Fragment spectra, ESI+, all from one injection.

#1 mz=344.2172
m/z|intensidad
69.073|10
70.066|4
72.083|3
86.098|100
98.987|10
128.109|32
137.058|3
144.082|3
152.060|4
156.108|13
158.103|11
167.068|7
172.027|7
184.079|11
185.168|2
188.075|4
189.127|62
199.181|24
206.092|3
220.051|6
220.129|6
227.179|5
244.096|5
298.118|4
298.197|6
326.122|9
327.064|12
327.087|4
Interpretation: Likely formula C16H29N3O5 ([M+H]+, ion C16H30N3O5+). Some main peaks are unassigned, so the spectrum may be mixed. Eluted at 13.0 min.

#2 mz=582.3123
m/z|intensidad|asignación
70.067|11|
86.099|3|
209.094|2|
227.096|4|
245.115|100|C10H17N2O5+
338.206|7|
393.137|3|
407.227|3|
467.208|10|
485.225|2|
Interpretation: Likely formula C27H43N5O9 ([M+H]+, ion C27H44N5O9+). Class: Polypeptides. (p = 0.88). Eluted at 13.0 min.

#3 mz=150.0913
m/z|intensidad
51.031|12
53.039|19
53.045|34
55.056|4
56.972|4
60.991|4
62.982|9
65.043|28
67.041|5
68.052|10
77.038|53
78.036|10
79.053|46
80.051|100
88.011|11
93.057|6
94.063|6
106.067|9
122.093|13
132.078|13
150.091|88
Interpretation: Ion formula C9H12NO+; adduct and structure open. Eluted at 13.0 min.

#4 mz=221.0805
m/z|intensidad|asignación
65.040|10|C5H5+ loss of C7H8O4
77.040|10|C6H5+ loss of C6H8O4
79.055|2|
89.038|9|C7H5+ loss of C5H8O4
91.056|18|
93.032|9|
102.049|5|
103.055|12|C8H7+ loss of C4H6O4
105.065|6|
105.073|8|
111.082|3|
115.055|100|C9H7+ loss of C3H6O4
116.028|3|
116.059|7|
117.071|31|C9H9+ loss of C3H4O4
127.054|17|C10H7+ loss of C2H6O4
129.046|3|
131.043|5|
131.057|4|
132.050|4|
133.064|13|C9H9O+ loss of C3H4O3
137.060|4|C8H9O2+ loss of C4H4O2
138.023|3|
143.048|37|
144.055|3|
145.064|14|C10H9O+ loss of C2H4O3
160.050|10|
161.060|31|C10H9O2+ loss of C2H4O2
161.095|5|
171.043|4|C11H7O2+ loss of CH6O2
173.062|2|
175.073|14|
175.165|3|
189.050|8|
203.070|6|C12H11O3+ loss of H2O
221.080|12|C12H13O4+ precursor
Interpretation: Likely formula C12H12O4 ([M+H]+, ion C12H13O4+). (p = 0.85). Eluted at 13.0 min.

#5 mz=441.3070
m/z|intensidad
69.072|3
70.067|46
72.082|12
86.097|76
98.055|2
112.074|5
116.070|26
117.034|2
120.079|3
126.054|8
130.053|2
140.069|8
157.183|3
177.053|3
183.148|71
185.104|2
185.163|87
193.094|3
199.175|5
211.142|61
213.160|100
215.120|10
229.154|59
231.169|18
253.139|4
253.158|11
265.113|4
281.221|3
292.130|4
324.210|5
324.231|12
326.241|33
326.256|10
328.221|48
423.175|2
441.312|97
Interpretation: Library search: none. Formula: undetermined. Small ions: 116.070 C5H10NO2+, 86.097 C5H12N+. Eluted at 13.0 min.

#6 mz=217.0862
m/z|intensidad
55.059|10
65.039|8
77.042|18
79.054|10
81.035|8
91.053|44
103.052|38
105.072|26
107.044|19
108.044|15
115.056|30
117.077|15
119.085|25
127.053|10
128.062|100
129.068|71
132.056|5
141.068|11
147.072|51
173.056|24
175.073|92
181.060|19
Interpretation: Tentative composition C13H13O3+. Some main peaks are unassigned, so the spectrum may be mixed. Eluted at 13.0 min.

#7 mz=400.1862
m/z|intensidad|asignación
70.067|13|
86.099|19|
100.080|14|
103.053|7|C8H7+
116.074|8|
117.069|8|
120.081|86|C8H10N+
128.070|60|C6H10NO2+
144.082|10|C10H10N+
144.101|53|
146.065|7|
147.046|7|
159.095|9|
162.091|23|C10H12NO+
166.086|20|C9H12NO2+
175.065|25|
177.055|19|C10H9O3+
183.113|9|C9H15N2O2+
206.015|8|
207.024|6|
207.116|100|C16H15+ loss of C5H11N3O5
217.097|10|C12H13N2O2+ loss of C9H13NO3
227.130|22|C15H17NO+•
235.106|30|
253.123|38|C17H17O2+ loss of C4H9N3O3
269.116|7|
270.087|7|C14H12N3O3+ loss of C7H14O2
278.108|7|
300.143|7|
301.152|10|
308.205|10|
309.095|23|
354.153|8|
354.188|11|
356.102|38|
382.183|18|
Interpretation: Likely formula C21H25N3O5 ([M+H]+, ion C21H26N3O5+). (p = 0.81). Eluted at 13.1 min.
Structure candidates for C21H25N3O5 [M+H]+, most likely first: Ser-Phe-Phe, NC(CO)C(=O)NC(Cc1ccccc1)C(=O)NC(Cc1ccccc1)C(=O)O (0.19); Phe-Ser-Phe, NC(Cc1ccccc1)C(=O)NC(CO)C(=O)NC(Cc1ccccc1)C(=O)O (0.11); Ala-Tyr-Phe, CC(N)C(=O)NC(Cc1ccc(O)cc1)C(=O)NC(Cc1ccccc1)C(=O)O (0.09); NCC(O)C(=O)NC(Cc1ccccc1)C(=O)NC(Cc1ccccc1)C(=O)O (0.09); not listed (0.52)

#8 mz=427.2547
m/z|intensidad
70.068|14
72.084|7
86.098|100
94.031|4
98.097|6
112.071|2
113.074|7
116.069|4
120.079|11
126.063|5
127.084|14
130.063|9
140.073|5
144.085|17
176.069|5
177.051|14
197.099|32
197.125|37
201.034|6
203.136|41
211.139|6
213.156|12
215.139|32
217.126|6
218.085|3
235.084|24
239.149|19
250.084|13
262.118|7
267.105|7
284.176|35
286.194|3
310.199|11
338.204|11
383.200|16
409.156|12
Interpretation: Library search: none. Formula: undetermined. Small ions: 98.097 C6H12N+, 86.098 C5H12N+. Eluted at 13.1 min.

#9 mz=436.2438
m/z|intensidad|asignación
69.071|11|
72.083|7|
96.045|3|
98.092|2|
98.101|7|
120.081|4|C8H10N+
141.081|2|
144.102|100|C7H14NO2+
149.020|3|
164.065|2|
164.076|7|
166.084|4|
221.057|2|
243.085|2|
243.173|39|C15H21N3+•
265.114|3|
265.154|5|C14H21N2O3+ loss of C8H13NO3
267.065|3|
271.165|19|C13H23N2O4+ loss of C9H11NO2
292.100|3|
304.110|5|
390.227|3|
392.149|5|
400.122|3|
418.131|4|
418.182|14|
418.204|15|
Interpretation: Tentative composition C22H34N3O6+. (p = 0.83). Eluted at 13.1 min.

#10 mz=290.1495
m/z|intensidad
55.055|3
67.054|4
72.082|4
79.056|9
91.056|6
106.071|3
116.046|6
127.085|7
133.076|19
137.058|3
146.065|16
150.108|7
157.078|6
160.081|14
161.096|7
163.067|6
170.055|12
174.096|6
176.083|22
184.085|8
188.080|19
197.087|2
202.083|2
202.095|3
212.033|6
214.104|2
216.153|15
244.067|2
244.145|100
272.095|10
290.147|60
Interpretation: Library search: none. Formula candidates: C15H20N3O3+ 0.49. Mass differences fit CH2O2 to 244.145. Small ions: 133.076 C8H9N2+. Eluted at 13.1 min.

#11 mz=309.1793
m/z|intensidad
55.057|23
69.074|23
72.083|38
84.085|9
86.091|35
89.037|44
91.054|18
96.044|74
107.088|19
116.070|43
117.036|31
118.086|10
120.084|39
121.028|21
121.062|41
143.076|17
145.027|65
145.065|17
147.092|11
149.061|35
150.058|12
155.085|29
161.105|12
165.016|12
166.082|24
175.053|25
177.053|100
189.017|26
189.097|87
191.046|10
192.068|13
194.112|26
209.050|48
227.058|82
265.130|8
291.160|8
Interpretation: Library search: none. Formula: undetermined. Small ions: 118.086 C5H12NO2+, 116.070 C5H10NO2+, 91.054 C7H7+. Eluted at 13.1 min.

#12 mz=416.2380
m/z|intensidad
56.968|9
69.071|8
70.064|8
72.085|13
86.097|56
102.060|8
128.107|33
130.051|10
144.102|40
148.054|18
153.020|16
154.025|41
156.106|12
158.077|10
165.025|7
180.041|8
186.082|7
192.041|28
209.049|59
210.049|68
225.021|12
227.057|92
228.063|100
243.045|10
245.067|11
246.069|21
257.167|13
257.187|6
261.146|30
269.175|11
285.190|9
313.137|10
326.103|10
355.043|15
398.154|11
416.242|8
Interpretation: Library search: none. Formula: undetermined. Small ions: 86.097 C5H12N+, 70.064 C4H8N+, 69.071 C5H9+. Eluted at 13.1 min.

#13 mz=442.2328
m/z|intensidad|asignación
69.075|7|
72.081|19|C4H10N+
86.097|40|C5H12N+
87.100|8|
94.073|6|
116.070|19|C5H10NO2+
119.047|6|
136.073|83|
166.091|13|
185.164|22|C10H21N2O+
186.167|8|
208.097|9|C11H14NO3+
209.053|22|
213.159|52|C11H21N2O2+
214.160|32|C15H20N+
227.062|13|
227.181|7|C17H23+
229.153|37|
230.160|25|
249.158|100|
253.073|7|
265.117|7|
277.153|67|C15H21N2O3+ loss of C9H11NO2
301.147|10|C21H19NO+•
303.161|10|C18H23O4+ loss of C6H9N3O
327.242|44|C21H31N2O+ loss of C3HNO4
329.148|47|
378.171|9|C23H24NO4+ loss of CH8N2O
378.213|6|
396.188|12|
396.220|9|
406.159|9|
424.164|9|
424.203|14|C24H28N2O5+•
424.259|6|
442.227|25|
Interpretation: Tentative composition C24H32N3O5+. (p = 0.80). Eluted at 13.1 min.
Structure candidates for C24H31N3O5 [M+H]+, most likely first: Phebestin, CC(C)C(NC(=O)C(O)C(N)Cc1ccccc1)C(=O)NC(Cc1ccccc1)C(=O)O (0.10); Leu-Tyr-Phe, CC(C)CC(N)C(=O)NC(Cc1ccc(O)cc1)C(=O)NC(Cc1ccccc1)C(=O)O (0.08); Ile-Tyr-Phe, CCC(C)C(N)C(=O)NC(Cc1ccc(O)cc1)C(=O)NC(Cc1ccccc1)C(=O)O (0.07); not listed (0.75)

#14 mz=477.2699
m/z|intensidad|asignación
70.067|18|
86.099|11|
116.071|11|C5H10NO2+
120.083|12|
154.079|4|
154.087|8|C8H12NO2+
155.087|3|
167.069|9|
177.043|4|
178.088|3|
187.144|34|C9H19N2O2+
209.072|5|C13H9N2O+
213.125|3|
215.137|15|
218.079|3|
221.019|6|C9H5N2O5+
221.126|2|
235.078|7|
235.147|6|
237.105|3|
243.072|3|
263.141|100|C14H19N2O3+
267.170|5|C14H23N2O3+
285.081|4|
286.090|4|
289.142|7|C12H21N2O6+ loss of C12H16N2
306.173|5|
317.172|6|C14H25N2O6+ loss of C10H12N2
334.144|8|C21H20NO3+ loss of C3H17N3O3
378.163|6|
459.126|9|
459.271|9|
477.263|50|
Interpretation: Tentative composition C24H37N4O6+. (p = 0.81). Eluted at 13.1 min.

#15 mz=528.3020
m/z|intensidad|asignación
72.084|5|
84.045|9|C4H6NO+
86.097|89|C5H12N+
113.067|4|
120.074|4|
137.059|5|
151.048|3|
157.138|17|
185.135|11|
195.102|4|
197.127|40|
213.117|8|
214.089|15|
215.127|17|
215.144|24|C15H19O+
233.153|48|
245.073|6|C4H13N4O8+
268.169|12|C18H22NO+
286.162|7|C9H24N3O7+
286.175|26|C13H24N3O4+
296.158|17|
296.167|12|
300.140|7|C9H22N3O8+
300.159|13|C15H24O6+•
304.192|20|C18H26NO3+
379.198|8|C18H27N4O5+ loss of C6H15NO3
381.244|100|C23H31N3O2+•
408.139|5|
409.172|10|C20H27NO8+•
409.238|61|
409.256|9|C18H37N2O8+ loss of C6H5N3
492.276|11|
510.189|20|
510.271|38|C24H38N4O8+•
510.295|49|C24H40N5O7+ loss of H2O
528.309|37|C24H42N5O8+ precursor
Interpretation: Tentative composition C24H42N5O8+. (p = 0.79). Eluted at 13.1 min.

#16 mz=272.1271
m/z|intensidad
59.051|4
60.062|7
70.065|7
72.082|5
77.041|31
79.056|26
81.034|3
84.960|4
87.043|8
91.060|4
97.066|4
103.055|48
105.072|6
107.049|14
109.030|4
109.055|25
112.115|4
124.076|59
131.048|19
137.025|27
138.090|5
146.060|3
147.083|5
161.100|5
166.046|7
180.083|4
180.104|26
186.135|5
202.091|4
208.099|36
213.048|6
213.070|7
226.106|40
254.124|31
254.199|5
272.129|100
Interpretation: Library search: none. Formula: undetermined. Small ions: 124.076 C7H10NO+, 103.055 C8H7+, 97.066 C6H9O+, 87.043 C4H7O2+, 81.034 C5H5O+, 70.065 C4H8N+. Eluted at 13.1 min.

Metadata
Source given for the study: vinegar
Acquired on: Agilent 5977B,  TripleTOF5600
Material: commercial vinegar
Dataset: Comprehensive Metabolomic Comparison of Five Cereal Vinegars Using Non-Targeted and Chemical Isotope Labeling LC-MS Analysis
